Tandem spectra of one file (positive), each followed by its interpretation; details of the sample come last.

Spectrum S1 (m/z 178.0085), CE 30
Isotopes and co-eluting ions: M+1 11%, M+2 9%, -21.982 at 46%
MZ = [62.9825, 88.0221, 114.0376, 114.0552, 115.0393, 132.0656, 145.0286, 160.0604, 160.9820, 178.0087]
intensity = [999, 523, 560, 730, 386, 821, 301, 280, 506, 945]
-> Mass differences fit NH3 to 160.9820. Eluted at 1.5 min.

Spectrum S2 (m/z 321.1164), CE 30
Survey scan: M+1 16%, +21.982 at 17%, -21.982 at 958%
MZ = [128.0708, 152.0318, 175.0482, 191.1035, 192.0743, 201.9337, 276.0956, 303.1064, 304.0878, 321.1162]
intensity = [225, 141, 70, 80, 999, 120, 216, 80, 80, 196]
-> Best ion formula, uncertain: C12H18N4NaO5+. Likely class: Carboxylic acids and derivatives. Eluted at 1.5 min.
Possible structures for C12H18N4O5 [M+Na]+ (probability): Cn1cncc1CC(NC(=O)CCC(N)C(=O)O)C(=O)O (in silico): 0.09; COC(=O)C(Cc1cnc[nH]1)NC(=O)CCC(N)C(=O)O: 0.04; not listed: 0.87
Peaks: 321.1162: C12H18N4NaO5+ precursor; 303.1064: C12H16N4NaO4+ loss of H2O; 276.0956: C11H15N3NaO4+ loss of CH3NO; 192.0743: C7H11N3NaO2+; 191.1035: C7H15N2O4+; 175.0482: C7H8N2NaO2+; 152.0318: C5H7NNaO3+; 128.0708: C6H10NO2+

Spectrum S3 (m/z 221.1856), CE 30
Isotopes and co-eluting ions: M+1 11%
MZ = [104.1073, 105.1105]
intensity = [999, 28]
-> Best ion formula, uncertain: C10H25N2O3+. Another ion of the same compound would help confirm this. Eluted at 1.5 min.
Peaks: 104.1073: C5H14NO+

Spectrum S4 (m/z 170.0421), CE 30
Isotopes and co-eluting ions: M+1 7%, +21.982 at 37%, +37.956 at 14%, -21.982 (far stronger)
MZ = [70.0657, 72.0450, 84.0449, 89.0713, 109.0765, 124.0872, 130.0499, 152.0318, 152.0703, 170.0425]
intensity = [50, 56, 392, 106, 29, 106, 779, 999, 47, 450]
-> Tentatively glutamic acid, NC(CCC(=O)O)C(=O)O (C5H9NO4, [M+Na]+). Likely class: Carboxylic acids and derivatives. Eluted at 1.5 min.
Possible structures for C5H9NO4 [M+Na]+ (probability): glutamic acid, NC(CCC(=O)O)C(=O)O: 0.53; N-acetylserine, CC(=O)NC(CO)C(=O)O: 0.04; not listed: 0.43
Peaks: 170.0425: C5H9NNaO4+ precursor; 152.0318: C5H7NNaO3+ loss of H2O; 130.0499: C5H8NO3+ loss of HNaO; 84.0449: C4H6NO+ loss of CH3NaO3; 72.0450: C3H6NO+ loss of C2H3NaO3

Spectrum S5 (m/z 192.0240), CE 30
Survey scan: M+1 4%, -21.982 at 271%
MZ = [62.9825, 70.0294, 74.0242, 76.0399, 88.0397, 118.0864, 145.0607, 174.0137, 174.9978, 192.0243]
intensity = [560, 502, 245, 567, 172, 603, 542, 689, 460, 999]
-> Mass differences fit NH3 to 174.9978, H2O to 174.0137, C5H7NO3 to 62.9825. Eluted at 1.5 min.

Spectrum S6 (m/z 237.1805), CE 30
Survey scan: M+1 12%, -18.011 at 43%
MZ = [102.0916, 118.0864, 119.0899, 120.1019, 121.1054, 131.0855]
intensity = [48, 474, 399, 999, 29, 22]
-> Small ions: 120.1019 C5H14NO2+, 118.0864 C5H12NO2+. Eluted at 1.5 min.

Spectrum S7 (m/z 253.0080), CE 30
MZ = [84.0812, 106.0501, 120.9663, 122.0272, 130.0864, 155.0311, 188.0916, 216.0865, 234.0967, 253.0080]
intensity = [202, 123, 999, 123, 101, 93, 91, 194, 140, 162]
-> Mass differences fit C5H8O4 to 120.9663. Eluted at 1.5 min.

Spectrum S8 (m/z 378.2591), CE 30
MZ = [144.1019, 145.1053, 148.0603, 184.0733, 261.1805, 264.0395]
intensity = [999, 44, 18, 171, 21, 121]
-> Small ions: 144.1019 C7H14NO2+. Candidate ion formulas, none certain: C17H36N3O6+, score 0.37. Eluted at 1.5 min.

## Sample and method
Species: Mus musculus
Acquired on: Thermo Q Exactive Orbitrap
Time: day 21 after surgery
Method: positive mode
Material: kidney
Treatment: sham surgery
Strain: C57BL/6
Sample: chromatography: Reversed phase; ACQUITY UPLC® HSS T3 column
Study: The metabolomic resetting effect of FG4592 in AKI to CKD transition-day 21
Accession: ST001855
